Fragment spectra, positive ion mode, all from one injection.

MsmsSpectrum(spectrumId=1, precursorMz=431.2652, charge="1+", mass=[79.0544,81.0700,83.0856,91.0543,93.0698,95.0855,97.0648,97.1012,105.0698,107.0857,109.0653,109.1011,111.0807,123.1167,125.0960,131.0853,133.1013,135.0804,137.0968,151.1111,153.0914,171.1022,187.1330,189.1117,227.1276,243.1593,245.1383,413.2551], intensity=[112,445,320,93,173,183,111,483,152,285,111,191,144,447,619,100,266,186,89,117,90,128,246,438,999,181,333,586], assignment=["C6H7+","C6H9+","C6H11+","C7H7+","C7H9+","C7H11+","C6H9O+","C7H13+","C8H9+","C8H11+","C7H9O+","C8H13+","C7H11O+","C9H15+","","C10H11+","","","C9H13O+","C10H15O+","C9H13O2+","C9H15O3+","C10H19O3+","C9H17O4+","C12H19O4+","C13H23O4+ (C9H16O4 lost)","C12H21O5+ (C10H18O3 lost)",""])
Annotation: Best ion formula, uncertain: C22H39O8+. It comes off at 4.8 min.

MsmsSpectrum(spectrumId=2, precursorMz=419.2652, charge="1+", mass=[79.0544,81.0701,83.0857,93.0699,95.0855,97.1012,107.0854,109.0649,111.0804,121.0647,125.0961,129.0912,135.0806,139.0752,143.1066,149.0959,157.0862,157.1222,175.0967,189.1119,199.1328,203.1277,213.1116,217.1433,259.1542,273.1683,355.2111,401.2539], intensity=[249,158,999,178,193,555,286,81,662,133,653,148,109,571,91,77,555,113,381,84,87,661,130,739,312,152,111,575], assignment=["C6H7+","C6H9+","C6H11+","C7H9+","C7H11+","C7H13+","C8H11+","C7H9O+","C7H11O+","C8H9O+","","C7H13O2+","","C8H11O2+","C8H15O2+","C10H13O+","C8H13O3+","C9H17O2+","C8H15O4+","C9H17O4+","C11H19O3+","C10H19O4+","C11H17O4+","C11H21O4+","C13H23O5+ (C8H16O3 lost)","","C19H31O6+ (C2H8O2 lost)","C21H37O7+ (H2O lost)"])
Annotation: Best ion formula, uncertain: C21H39O8+. It comes off at 4.8 min.

MsmsSpectrum(spectrumId=3, precursorMz=547.3085, charge="1+", mass=[79.0543,81.0699,83.0857,93.0698,97.0648,97.1012,107.0856,111.0805,125.0595,125.0961,135.0799,143.0701,143.1063,153.0912,157.0857,171.1010,175.0968,189.1121,199.0963,213.1111,227.1277,245.1383,341.1951,359.2070,369.2287,387.2436,511.2923,529.2976], intensity=[197,132,487,126,140,723,285,204,212,999,159,450,133,156,131,175,242,808,212,245,769,357,247,188,259,174,133,204], assignment=["C6H7+","C6H9+","C6H11+","C7H9+","C6H9O+","C7H13+","C8H11+","C7H11O+","C7H9O2+","","","C7H11O3+","C8H15O2+","C9H13O2+","C8H13O3+","C9H15O3+","C8H15O4+","C9H17O4+","C10H15O4+","C11H17O4+","C12H19O4+","C12H21O5+","C18H29O6+","C18H31O7+ (C9H16O4 lost)","","","",""])
Annotation: Best ion formula, uncertain: C27H47O11+. It comes off at 4.8 min.

MsmsSpectrum(spectrumId=4, precursorMz=508.3107, charge="1+", mass=[81.0700,83.0857,93.0697,95.0854,97.1013,107.0856,109.1011,111.0801,119.0855,125.0961,133.1012,137.0958,139.0750,151.1119,153.0906,155.1067,165.0911,171.1015,173.1171,183.1013,189.1118,203.1279,227.1280,245.1380,303.1804,427.2319,455.2610,473.2743], intensity=[136,175,191,120,506,154,429,126,367,686,109,337,143,102,212,398,207,200,757,175,605,97,918,382,238,115,300,999], assignment=["C6H9+","C6H11+","C7H9+","C7H11+","C7H13+","C8H11+","C8H13+","C7H11O+","C9H11+","","","C9H13O+","C8H11O2+","C10H15O+","C9H13O2+","C9H15O2+","C10H13O2+","C9H15O3+","C9H17O3+","C10H15O3+","C9H17O4+","C10H19O4+","C12H19O4+","C12H21O5+","C15H27O6+","C22H35O8+ (C2H11NO2 lost)","","C24H41O9+ (H2O + NH3 lost)"])
Annotation: Ion C24H46NO10+, likely [M+NH4]+ of C24H42O10; structure open. It comes off at 4.7 min.

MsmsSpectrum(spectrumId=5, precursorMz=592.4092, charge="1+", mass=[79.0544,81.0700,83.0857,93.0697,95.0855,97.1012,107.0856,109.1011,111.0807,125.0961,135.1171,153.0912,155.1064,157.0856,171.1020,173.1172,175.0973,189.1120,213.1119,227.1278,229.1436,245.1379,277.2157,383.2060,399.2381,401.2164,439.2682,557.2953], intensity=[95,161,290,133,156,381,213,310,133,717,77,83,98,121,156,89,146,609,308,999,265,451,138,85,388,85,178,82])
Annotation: Small ions: 173.1172 C9H17O3+, 171.1020 C9H15O3+, 157.0856 C8H13O3+, 155.1064 C9H15O2+, 153.0912 C9H13O2+, 135.1171 C10H15+, 111.0807 C7H11O+, 109.1011 C8H13+, 107.0856 C8H11+, 97.1012 C7H13+, 95.0855 C7H11+, 93.0697 C7H9+, 83.0857 C6H11+, 81.0700 C6H9+, 79.0544 C6H7+. It comes off at 4.8 min.

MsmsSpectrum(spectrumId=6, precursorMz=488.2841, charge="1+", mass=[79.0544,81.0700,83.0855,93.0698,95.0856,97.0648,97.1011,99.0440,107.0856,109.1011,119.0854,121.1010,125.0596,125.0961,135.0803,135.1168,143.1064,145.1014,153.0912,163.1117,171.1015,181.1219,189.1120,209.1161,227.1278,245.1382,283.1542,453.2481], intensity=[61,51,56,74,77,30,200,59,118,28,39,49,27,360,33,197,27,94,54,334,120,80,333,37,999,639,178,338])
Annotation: Formula candidates: C24H42NO9+ 0.37. Neutral losses: H2O + NH3 to 453.2481. Small ions: 171.1015 C9H15O3+, 163.1117 C11H15O+, 153.0912 C9H13O2+, 145.1014 C11H13+, 135.1168 C10H15+, 107.0856 C8H11+, 99.0440 C5H7O2+, 97.1011 C7H13+, 95.0856 C7H11+, 93.0698 C7H9+, 83.0855 C6H11+, 81.0700 C6H9+, 79.0544 C6H7+. It comes off at 4.7 min.

MsmsSpectrum(spectrumId=7, precursorMz=448.2903, charge="1+", mass=[79.0543,81.0700,83.0492,83.0856,93.0698,95.0854,97.1012,101.0597,105.0697,107.0854,109.1012,111.0806,123.1167,125.0960,133.1010,135.0802,141.1270,143.1066,151.1115,153.0908,169.1217,171.1013,187.1327,189.1120,227.1277,243.1589,245.1382,413.2535], intensity=[47,249,173,220,108,40,418,33,42,153,70,48,550,657,211,71,42,42,79,71,59,180,381,639,999,532,925,605], assignment=["C6H7+","C6H9+","C5H7O+","C6H11+","C7H9+","","C7H13+","","C8H9+","C8H11+","C8H13+","C7H11O+","C9H15+","","","","C9H17O+","C8H15O2+","C10H15O+","C9H13O2+","C10H17O2+","C9H15O3+","C10H19O3+","C9H17O4+","C12H19O4+","C13H23O4+","C12H21O5+","C22H37O7+ (H2O + NH3 lost)"])
Annotation: Best ion formula, uncertain: C22H42NO8+. It comes off at 4.7 min.

MsmsSpectrum(spectrumId=8, precursorMz=231.1591, charge="1+", mass=[79.0545,81.0701,83.0858,93.0698,95.0492,95.0855,97.0650,97.1013,105.0699,111.0804,111.1169,121.1013,131.0857,133.1009,139.1119,145.0654,145.1011,149.0957,157.1010,171.1163,173.0959,173.1326,174.1041,175.0963,185.1310,189.1269,213.1270,213.1629], intensity=[117,291,465,387,114,192,144,139,242,200,148,671,211,202,487,130,380,268,282,376,999,117,127,172,202,320,655,208], assignment=["C6H7+ (C6H16O4 lost)","C6H9+ (C6H14O4 lost)","C6H11+ (C6H12O4 lost)","C7H9+ (C5H14O4 lost)","C6H7O+ (C6H16O3 lost)","C7H11+ (C5H12O4 lost)","C6H9O+ (C6H14O3 lost)","C7H13+ (C5H10O4 lost)","C8H9+ (C4H14O4 lost)","C7H11O+ (C5H12O3 lost)","C8H15+ (C4H8O4 lost)","","C10H11+ (C2H12O4 lost)","","C9H15O+ (C3H8O3 lost)","","C11H13+ (CH10O4 lost)","C10H13O+ (C2H10O3 lost)","","","","","","C8H15O4+ (C4H8 lost)","","","",""])
Annotation: Ion C12H23O4+, likely [M+H]+ of C12H22O4; structure open. It comes off at 4.7 min.

MsmsSpectrum(spectrumId=9, precursorMz=401.2541, charge="1+", mass=[79.0544,81.0701,83.0856,91.0543,93.0699,95.0855,97.0649,97.1012,107.0855,109.1012,111.0804,121.0648,125.0961,129.0910,135.0807,139.0753,139.1121,143.1071,153.0912,157.0859,157.1222,175.0970,189.1118,199.1326,203.1276,217.1434,273.1692,401.2548], intensity=[269,150,999,45,189,145,59,567,268,55,568,94,486,112,73,372,44,48,65,407,74,142,76,79,316,92,82,515], assignment=["C6H7+","C6H9+","C6H11+","C7H7+","C7H9+","C7H11+","C6H9O+","C7H13+","C8H11+","C8H13+","C7H11O+","C8H9O+","","C7H13O2+","","C8H11O2+","C9H15O+","C8H15O2+","C9H13O2+","C8H13O3+","C9H17O2+","C8H15O4+","C9H17O4+","C11H19O3+","C10H19O4+ (C11H18O3 lost)","C11H21O4+ (C10H16O3 lost)","C14H25O5+ (C7H12O2 lost)","precursor"])
Annotation: Best ion formula, uncertain: C21H37O7+. This ion alone may not settle the call. It comes off at 4.8 min.

MsmsSpectrum(spectrumId=10, precursorMz=680.3844, charge="1+", mass=[79.0543,81.0700,83.0855,93.0696,97.1012,107.0854,121.1013,125.0960,135.0801,139.1114,149.0961,153.0909,167.1060,171.1015,185.1174,189.1120,227.1276,245.1383,397.2224,411.2359,415.2315,429.2491,439.2314,457.2428,475.2543,581.3303,627.3340,645.3531], intensity=[73,74,158,74,481,187,231,700,89,96,190,130,203,148,136,812,999,314,155,147,269,173,100,303,393,94,238,150], assignment=["C6H7+","C6H9+","C6H11+","C7H9+","C7H13+","C8H11+","","","","C9H15O+","C10H13O+","C9H13O2+","C10H15O2+","C9H15O3+","C10H17O3+","C9H17O4+","C12H19O4+","C12H21O5+","C21H33O7+","","C21H35O8+","C22H37O8+","","C23H37O9+","C23H39O10+","C31H49O10+ (CH9NO4 lost)","",""])
Annotation: Best ion formula, uncertain: C32H58NO14+. It comes off at 4.8 min.

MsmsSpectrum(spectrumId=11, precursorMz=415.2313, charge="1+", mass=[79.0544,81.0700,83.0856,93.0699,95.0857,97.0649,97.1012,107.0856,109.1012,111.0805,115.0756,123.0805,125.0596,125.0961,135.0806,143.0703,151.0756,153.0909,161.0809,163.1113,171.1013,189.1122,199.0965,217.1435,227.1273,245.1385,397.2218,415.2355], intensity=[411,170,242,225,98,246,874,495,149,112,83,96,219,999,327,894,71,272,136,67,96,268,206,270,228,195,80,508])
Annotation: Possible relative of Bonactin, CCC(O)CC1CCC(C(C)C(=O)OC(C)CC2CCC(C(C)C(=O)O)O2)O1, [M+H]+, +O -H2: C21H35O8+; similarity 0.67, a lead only. Formula candidates: C21H35O8+ 0.67. Assuming C21H35O8+: assigned ions: 397.2218 C21H33O7+, 245.1385 C12H21O5+, 227.1273 C12H19O4+, 217.1435 C11H21O4+, 199.0965 C10H15O4+, 189.1122 C9H17O4+, 171.1013 C9H15O3+, 163.1113 C11H15O+, 161.0809 C7H13O4+, 153.0909 C9H13O2+, 151.0756 C9H11O2+, 143.0703 C7H11O3+, 125.0596 C7H9O2+, 115.0756 C6H11O2+, 111.0805 C7H11O+, 109.1012 C8H13+, 107.0856 C8H11+, 97.1012 C7H13+, 97.0649 C6H9O+, 95.0857 C7H11+, 93.0699 C7H9+, 83.0856 C6H11+, 81.0700 C6H9+, 79.0544 C6H7+. It comes off at 4.8 min.

MsmsSpectrum(spectrumId=12, precursorMz=564.3373, charge="1+", mass=[79.0543,83.0857,97.1012,107.0854,111.0805,125.0598,125.0960,143.0702,153.0905,161.0808,171.1014,175.0964,189.1120,199.0964,213.1118,227.1277,245.1384,341.1960,355.2118,359.2067,369.2284,373.2227,387.1939,387.2452,401.2145,415.2321,511.2887,529.2991], intensity=[125,376,527,194,208,206,818,420,130,142,213,252,760,211,267,999,448,319,119,386,359,148,272,251,146,188,367,411], assignment=["C6H7+","C6H11+","C7H13+","C8H11+","C7H11O+","C7H9O2+","","C7H11O3+","C9H13O2+","C7H13O4+","C9H15O3+","C8H15O4+","C9H17O4+","C10H15O4+","C11H17O4+","C12H19O4+","C12H21O5+","C18H29O6+","C19H31O6+","C18H31O7+","C20H33O6+ (C7H17NO5 lost)","C19H33O7+ (C8H17NO4 lost)","","","","C21H35O8+ (C6H15NO3 lost)","C27H43O9+ (2 H2O + NH3 lost)","C27H45O10+ (H2O + NH3 lost)"])
Annotation: Best ion formula, uncertain: C27H50NO11+. It comes off at 4.8 min.

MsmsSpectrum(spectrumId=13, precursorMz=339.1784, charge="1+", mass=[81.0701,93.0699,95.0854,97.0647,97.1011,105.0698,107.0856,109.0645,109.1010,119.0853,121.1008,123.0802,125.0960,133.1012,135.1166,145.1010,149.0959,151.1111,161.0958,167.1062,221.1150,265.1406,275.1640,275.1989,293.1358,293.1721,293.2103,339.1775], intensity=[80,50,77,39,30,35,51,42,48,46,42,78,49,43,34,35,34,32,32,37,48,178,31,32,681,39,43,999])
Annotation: Formula candidates: C16H28NaO6+ 0.15. Neutral losses: C2H6O to 293.1358. Small ions: 149.0959 C10H13O+, 145.1010 C11H13+, 135.1166 C10H15+, 119.0853 C9H11+, 109.1010 C8H13+, 109.0645 C7H9O+, 107.0856 C8H11+, 105.0698 C8H9+, 97.0647 C6H9O+, 95.0854 C7H11+, 93.0699 C7H9+, 81.0701 C6H9+. It comes off at 4.7 min.

MsmsSpectrum(spectrumId=14, precursorMz=331.2117, charge="1+", mass=[81.0699,83.0492,83.0858,91.0542,93.0698,95.0492,95.0855,97.1012,99.0437,105.0700,107.0854,109.0647,109.1010,111.0803,121.0645,123.0802,125.0960,135.0805,137.0598,143.1062,147.1167,161.0959,163.1116,171.1019,183.0805,189.1120,271.0991,313.1787], intensity=[110,58,214,61,104,80,74,685,58,64,249,78,82,80,75,62,999,150,86,104,61,134,71,119,57,848,59,91], assignment=["C6H9+","C5H7O+","C6H11+","C7H7+","C7H9+","C6H7O+","C7H11+","C7H13+","C5H7O2+","C8H9+","C8H11+","C7H9O+","C8H13+","C7H11O+","C8H9O+","","","","C8H9O2+ (C9H22O4 lost)","C8H15O2+ (C9H16O4 lost)","C11H15+ (C6H16O6 lost)","C11H13O+ (C6H18O5 lost)","C11H15O+ (C6H16O5 lost)","C9H15O3+ (C8H16O3 lost)","","C9H17O4+ (C8H14O2 lost)","",""])
Annotation: Ion C17H31O6+, likely [M+H]+ of C17H30O6; structure open. It comes off at 4.7 min.

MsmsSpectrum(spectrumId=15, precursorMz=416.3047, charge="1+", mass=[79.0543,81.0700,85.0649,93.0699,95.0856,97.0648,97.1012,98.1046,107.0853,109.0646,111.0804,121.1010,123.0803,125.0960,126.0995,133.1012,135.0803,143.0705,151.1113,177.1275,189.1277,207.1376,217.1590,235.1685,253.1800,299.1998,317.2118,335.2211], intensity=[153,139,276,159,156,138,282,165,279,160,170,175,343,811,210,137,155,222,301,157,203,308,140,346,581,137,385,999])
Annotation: Small ions: 151.1113 C10H15O+, 143.0705 C7H11O3+, 111.0804 C7H11O+, 109.0646 C7H9O+, 107.0853 C8H11+, 97.1012 C7H13+, 97.0648 C6H9O+, 95.0856 C7H11+, 93.0699 C7H9+, 85.0649 C5H9O+, 81.0700 C6H9+, 79.0543 C6H7+. It comes off at 4.8 min.

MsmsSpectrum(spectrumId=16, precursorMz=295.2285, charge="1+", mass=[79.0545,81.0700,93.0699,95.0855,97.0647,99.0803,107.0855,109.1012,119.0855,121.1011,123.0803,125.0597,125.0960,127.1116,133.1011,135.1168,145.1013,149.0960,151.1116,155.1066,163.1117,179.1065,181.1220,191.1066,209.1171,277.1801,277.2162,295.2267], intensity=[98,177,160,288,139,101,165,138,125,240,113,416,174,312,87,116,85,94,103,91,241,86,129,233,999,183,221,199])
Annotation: Small ions: 163.1117 C11H15O+, 155.1066 C9H15O2+, 151.1116 C10H15O+, 149.0960 C10H13O+, 135.1168 C10H15+, 127.1116 C8H15O+, 125.0597 C7H9O2+, 119.0855 C9H11+, 109.1012 C8H13+, 107.0855 C8H11+, 99.0803 C6H11O+, 97.0647 C6H9O+, 95.0855 C7H11+, 93.0699 C7H9+, 81.0700 C6H9+, 79.0545 C6H7+. It comes off at 4.7 min.

MsmsSpectrum(spectrumId=17, precursorMz=634.3395, charge="1+", mass=[79.0544,81.0698,83.0856,93.0700,97.1012,107.0856,109.1011,111.0806,121.0644,123.0804,125.0960,135.0805,139.0753,149.0959,153.0908,167.0702,171.1009,189.1118,213.1113,227.1277,241.1071,245.1380,397.2219,411.2000,415.2333,429.2095,563.2863,581.2941], intensity=[47,51,97,99,284,129,54,118,50,100,422,51,617,60,63,322,119,417,48,999,60,195,157,335,308,114,66,252], assignment=["C6H7+","C6H9+","C6H11+","C7H9+","C7H13+","C8H11+","C8H13+","C7H11O+","C8H9O+","","","","C8H11O2+","C10H13O+","C9H13O2+","C9H11O3+","C9H15O3+","C9H17O4+","C11H17O4+","C12H19O4+","C12H17O5+","C12H21O5+","C21H33O7+","C21H31O8+","C21H35O8+","","C30H43O10+ (H9NO3 lost)","C30H45O11+ (2 H2O + NH3 lost)"])
Annotation: Best ion formula, uncertain: C30H52NO13+. It comes off at 4.8 min.

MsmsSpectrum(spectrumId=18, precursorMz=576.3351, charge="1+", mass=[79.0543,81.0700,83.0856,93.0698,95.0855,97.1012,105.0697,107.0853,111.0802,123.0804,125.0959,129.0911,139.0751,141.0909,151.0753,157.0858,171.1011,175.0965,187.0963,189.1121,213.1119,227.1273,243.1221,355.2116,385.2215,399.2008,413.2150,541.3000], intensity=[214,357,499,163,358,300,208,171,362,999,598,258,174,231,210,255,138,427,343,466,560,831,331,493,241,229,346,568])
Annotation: Formula candidates: C32H50NO6S+ 0.21. Small ions: 157.0858 C8H13O3+, 141.0909 C8H13O2+, 129.0911 C7H13O2+, 111.0802 C7H11O+, 107.0853 C8H11+, 105.0697 C8H9+, 97.1012 C7H13+, 95.0855 C7H11+, 93.0698 C7H9+, 83.0856 C6H11+, 81.0700 C6H9+, 79.0543 C6H7+. It comes off at 4.8 min.

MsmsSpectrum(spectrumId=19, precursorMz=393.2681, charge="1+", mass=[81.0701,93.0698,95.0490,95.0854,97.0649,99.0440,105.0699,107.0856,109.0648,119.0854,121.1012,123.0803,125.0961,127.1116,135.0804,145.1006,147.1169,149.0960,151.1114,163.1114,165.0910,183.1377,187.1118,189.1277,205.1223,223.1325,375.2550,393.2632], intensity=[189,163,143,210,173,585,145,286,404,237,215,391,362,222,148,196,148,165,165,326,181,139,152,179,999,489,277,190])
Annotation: Formula candidates: C20H41O5S+ 0.55. The first would be C20H40O5S as [M+H]+. Assuming C20H41O5S+: fragment formulas: 375.2550 C20H39O4S+, 205.1223 C13H17O2+, 189.1277 C13H17O+, 187.1118 C13H15O+, 183.1377 C11H19O2+, 165.0910 C10H13O2+, 163.1114 C11H15O+, 151.1114 C10H15O+, 149.0960 C10H13O+, 147.1169 C11H15+, 145.1006 C11H13+, 127.1116 C8H15O+, 119.0854 C9H11+, 109.0648 C7H9O+, 107.0856 C8H11+, 105.0699 C8H9+, 99.0440 C5H7O2+, 97.0649 C6H9O+, 95.0854 C7H11+, 95.0490 C6H7O+, 93.0698 C7H9+, 81.0701 C6H9+. It comes off at 4.8 min.

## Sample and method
Study organism: Homo sapiens
Mass spectrometer: Q Exactive
Preparation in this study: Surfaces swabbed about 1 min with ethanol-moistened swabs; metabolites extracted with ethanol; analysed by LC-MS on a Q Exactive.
Setting: house
Material: surface swab
Extract: ethanol
Project: Homechem LCMS data
